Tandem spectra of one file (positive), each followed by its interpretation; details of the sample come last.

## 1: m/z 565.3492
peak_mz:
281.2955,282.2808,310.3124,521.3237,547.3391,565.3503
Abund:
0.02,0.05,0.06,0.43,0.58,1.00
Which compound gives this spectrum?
Candidate ion formulas, none certain: C30H49N2O8+ 0.38. Losses from the precursor: H2O to 547.3391. tR 15.1 min.

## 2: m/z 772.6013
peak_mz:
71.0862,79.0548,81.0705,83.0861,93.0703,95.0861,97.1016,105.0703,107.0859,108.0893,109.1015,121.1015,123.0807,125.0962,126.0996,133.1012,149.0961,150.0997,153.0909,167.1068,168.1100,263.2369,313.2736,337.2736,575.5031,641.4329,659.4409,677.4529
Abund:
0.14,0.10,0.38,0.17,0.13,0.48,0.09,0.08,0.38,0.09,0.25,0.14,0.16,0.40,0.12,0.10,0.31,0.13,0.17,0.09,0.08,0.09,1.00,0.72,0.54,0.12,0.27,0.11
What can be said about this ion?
Low-mass fragments fit 149.0961 C10H13O+, 133.1012 C10H13+, 125.0962 C8H13O+, 123.0807 C8H11O+, 121.1015 C9H13+, 109.1015 C8H13+, 107.0859 C8H11+, 105.0703 C8H9+, 97.1016 C7H13+, 95.0861 C7H11+, 93.0703 C7H9+, 83.0861 C6H11+, 81.0705 C6H9+, 79.0548 C6H7+. tR 15.4 min.

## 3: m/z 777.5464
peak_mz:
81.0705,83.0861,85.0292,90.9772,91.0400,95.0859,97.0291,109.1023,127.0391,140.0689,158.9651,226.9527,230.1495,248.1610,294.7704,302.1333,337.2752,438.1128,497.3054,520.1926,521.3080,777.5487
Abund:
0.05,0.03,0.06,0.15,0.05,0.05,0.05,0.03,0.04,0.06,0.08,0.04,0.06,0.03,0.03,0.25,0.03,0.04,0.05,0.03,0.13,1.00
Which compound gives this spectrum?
Low-mass fragments fit 127.0391 C6H7O3+, 97.0291 C5H5O2+, 95.0859 C7H11+, 83.0861 C6H11+, 81.0705 C6H9+. tR 15.5 min.

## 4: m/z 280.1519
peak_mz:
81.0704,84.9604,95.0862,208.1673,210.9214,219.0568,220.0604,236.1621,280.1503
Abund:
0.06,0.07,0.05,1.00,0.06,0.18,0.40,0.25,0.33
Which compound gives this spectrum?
C13H23NNaO4+; most likely C13H23NO4 as [M+Na]+. No structure assigned. Likely class: Carboxylic acids and derivatives. This ion alone may not settle the call. Confidence 0.83. tR 15.5 min.
Assigned peaks: 280.1503 = C13H23NNaO4+ precursor; 236.1621 = C12H23NNaO2+ (CO2 lost); 208.1673 = C11H23NNaO+ (C2O3 lost); 95.0862 = C7H11+; 81.0704 = C6H9+

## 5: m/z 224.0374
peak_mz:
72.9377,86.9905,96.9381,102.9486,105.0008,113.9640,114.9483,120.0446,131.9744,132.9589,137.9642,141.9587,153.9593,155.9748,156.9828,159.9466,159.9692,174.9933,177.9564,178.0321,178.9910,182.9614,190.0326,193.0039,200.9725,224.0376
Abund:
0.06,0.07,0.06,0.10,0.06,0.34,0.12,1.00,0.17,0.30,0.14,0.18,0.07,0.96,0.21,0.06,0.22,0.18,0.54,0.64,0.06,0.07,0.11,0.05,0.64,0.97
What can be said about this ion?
[M+H]+ of C10H9NO3S; probably Dihydroaeruginoic acid, O=C(O)C1CSC(c2ccccc2O)=N1 or a near isomer. Likely class: Carboxylic acids and derivatives. Confidence 0.86. tR 15.5 min.
Candidates for C10H9NO3S [M+H]+, with the chance of each: Dihydroaeruginoic acid, O=C(O)C1CSC(c2ccccc2O)=N1: 33%; O=C(O)C1CN=C(c2ccc(O)cc2)S1: 4%; O=C(O)C1CN=C(c2ccccc2O)S1: 3%; other: 60%
Assigned peaks: 224.0376 = C10H10NO3S+ precursor; 178.0321 = C9H8NOS+ (CH2O2 lost); 156.9828 = C5H3NO3S+•; 141.9587 = C4NO3S+ (C6H10 lost); 131.9744 = C3H2NO3S+ (C7H8 lost); 120.0446 = C7H6NO+; 113.9640 = C3NO2S+; 105.0008 = C3H5O2S+; 86.9905 = C3H3OS+

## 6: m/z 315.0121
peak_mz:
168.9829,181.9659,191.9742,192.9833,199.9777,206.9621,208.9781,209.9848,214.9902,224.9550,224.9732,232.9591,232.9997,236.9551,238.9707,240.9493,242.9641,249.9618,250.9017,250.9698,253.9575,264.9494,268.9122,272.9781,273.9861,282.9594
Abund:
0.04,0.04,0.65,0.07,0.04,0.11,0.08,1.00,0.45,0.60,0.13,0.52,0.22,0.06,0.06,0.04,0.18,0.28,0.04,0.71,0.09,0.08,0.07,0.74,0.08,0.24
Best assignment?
Likely inorganic or metal-containing ion. Confidence 0.80. tR 15.7 min.

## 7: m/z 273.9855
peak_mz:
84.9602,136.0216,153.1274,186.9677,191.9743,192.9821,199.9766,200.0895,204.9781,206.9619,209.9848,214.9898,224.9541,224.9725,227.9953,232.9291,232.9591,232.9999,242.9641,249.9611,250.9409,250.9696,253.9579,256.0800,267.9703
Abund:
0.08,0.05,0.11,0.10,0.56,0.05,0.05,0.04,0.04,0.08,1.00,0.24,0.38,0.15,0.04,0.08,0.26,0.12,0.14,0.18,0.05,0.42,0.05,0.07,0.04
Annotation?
Likely inorganic or metal-containing ion. Confidence 0.80. tR 15.7 min.

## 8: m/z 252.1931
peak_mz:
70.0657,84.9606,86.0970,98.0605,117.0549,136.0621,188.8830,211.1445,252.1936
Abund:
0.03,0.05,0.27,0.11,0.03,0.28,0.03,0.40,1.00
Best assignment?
Low-mass fragments fit 136.0621 C5H6N5+, 86.0970 C5H12N+, 70.0657 C4H8N+. Commonly read as 136.0621 (protonated adenine), 86.0970 (leucine or isoleucine immonium), though other structures fit. tR 15.7 min.

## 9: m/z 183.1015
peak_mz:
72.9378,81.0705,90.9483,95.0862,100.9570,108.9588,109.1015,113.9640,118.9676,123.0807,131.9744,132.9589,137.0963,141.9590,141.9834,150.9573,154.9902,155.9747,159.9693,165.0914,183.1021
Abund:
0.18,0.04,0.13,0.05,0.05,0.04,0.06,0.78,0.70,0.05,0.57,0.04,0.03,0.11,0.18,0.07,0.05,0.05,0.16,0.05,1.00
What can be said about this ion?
C10H15O3+; most likely C10H14O3 as [M+H]+. No structure assigned. Much of the strong signal is not assigned to this ion. tR 15.7 min.

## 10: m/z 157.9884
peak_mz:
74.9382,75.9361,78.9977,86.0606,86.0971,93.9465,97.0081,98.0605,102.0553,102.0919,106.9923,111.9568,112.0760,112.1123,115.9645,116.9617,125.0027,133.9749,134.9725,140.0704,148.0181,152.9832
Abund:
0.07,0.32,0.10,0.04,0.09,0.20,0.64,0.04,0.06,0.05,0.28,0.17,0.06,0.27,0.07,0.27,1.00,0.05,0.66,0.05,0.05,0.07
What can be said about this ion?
Likely inorganic or metal-containing ion. This scan alone may not settle the call. Confidence 0.78. tR 15.8 min.

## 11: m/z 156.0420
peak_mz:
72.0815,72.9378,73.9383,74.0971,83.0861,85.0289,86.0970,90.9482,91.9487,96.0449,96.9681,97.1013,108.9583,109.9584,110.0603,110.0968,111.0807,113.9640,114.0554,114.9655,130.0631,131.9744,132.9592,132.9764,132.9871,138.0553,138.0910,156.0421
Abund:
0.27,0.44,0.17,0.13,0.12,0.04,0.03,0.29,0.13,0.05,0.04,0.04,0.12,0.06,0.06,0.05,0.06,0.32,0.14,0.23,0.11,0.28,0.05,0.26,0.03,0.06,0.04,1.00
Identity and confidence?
Likely inorganic or metal-containing ion. Confidence 0.80. tR 15.8 min.

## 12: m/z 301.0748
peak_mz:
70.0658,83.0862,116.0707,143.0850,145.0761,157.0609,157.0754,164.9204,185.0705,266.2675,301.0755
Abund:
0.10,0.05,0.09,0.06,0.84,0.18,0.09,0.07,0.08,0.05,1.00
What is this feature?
Best ion formula, uncertain: C14H13N4O2S+. This scan alone may not settle the call. Confidence 0.74. tR 15.9 min.
Assigned peaks: 301.0755 = C14H13N4O2S+ precursor; 185.0705 = C11H9N2O+; 157.0754 = C10H9N2+; 145.0761 = C9H9N2+; 143.0850 = C11H11+; 70.0658 = C4H8N+

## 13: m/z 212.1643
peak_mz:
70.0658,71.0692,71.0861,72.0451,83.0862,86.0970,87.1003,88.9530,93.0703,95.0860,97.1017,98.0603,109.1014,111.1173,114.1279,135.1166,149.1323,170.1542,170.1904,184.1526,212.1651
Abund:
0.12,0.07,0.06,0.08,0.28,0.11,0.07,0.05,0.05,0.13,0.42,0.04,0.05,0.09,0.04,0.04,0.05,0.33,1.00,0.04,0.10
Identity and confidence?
Best ion formula, uncertain: C12H22NO2+. Confidence 0.81. tR 15.9 min.
Assigned peaks: 212.1651 = C12H22NO2+ precursor; 170.1542 = C10H20NO+ (C2H2O lost); 149.1323 = C11H17+ (CH5NO2 lost); 135.1166 = C10H15+ (C2H7NO2 lost); 114.1279 = C7H16N+ (C5H6O2 lost); 111.1173 = C8H15+; 109.1014 = C8H13+; 98.0603 = C5H8NO+; 97.1017 = C7H13+; 95.0860 = C7H11+; 93.0703 = C7H9+; 86.0970 = C5H12N+; 83.0862 = C6H11+; 72.0451 = C3H6NO+; 71.0861 = C5H11+; 70.0658 = C4H8N+

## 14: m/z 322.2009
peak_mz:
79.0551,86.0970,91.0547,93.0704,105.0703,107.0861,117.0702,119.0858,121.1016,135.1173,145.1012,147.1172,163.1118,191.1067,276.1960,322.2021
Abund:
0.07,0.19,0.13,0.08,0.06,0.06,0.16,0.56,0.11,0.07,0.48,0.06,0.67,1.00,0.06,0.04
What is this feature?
[M+H]+ of C18H27NO4; probably CFA-L-isoleucine, CCC1C=C(C(=O)NC(C(=O)O)C(C)CC)C2CCC(=O)C2C1 or a near isomer. Likely class: Carboxylic acids and derivatives. Confidence 0.71. tR 16.0 min.
Candidates for C18H27NO4 [M+H]+, with the chance of each: CFA-L-isoleucine, CCC1C=C(C(=O)NC(C(=O)O)C(C)CC)C2CCC(=O)C2C1: 44%; other: 56%
Assigned peaks: 322.2021 = C18H28NO4+ precursor; 276.1960 = C17H26NO2+ (CH2O2 lost); 191.1067 = C12H15O2+; 163.1118 = C11H15O+; 147.1172 = C11H15+; 145.1012 = C11H13+; 135.1173 = C10H15+; 121.1016 = C9H13+; 119.0858 = C9H11+; 117.0702 = C9H9+; 107.0861 = C8H11+; 105.0703 = C8H9+; 93.0704 = C7H9+; 91.0547 = C7H7+; 86.0970 = C5H12N+; 79.0551 = C6H7+

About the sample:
Instrument: Q Exactive
Run type: medium control
Extract: methanol
Title: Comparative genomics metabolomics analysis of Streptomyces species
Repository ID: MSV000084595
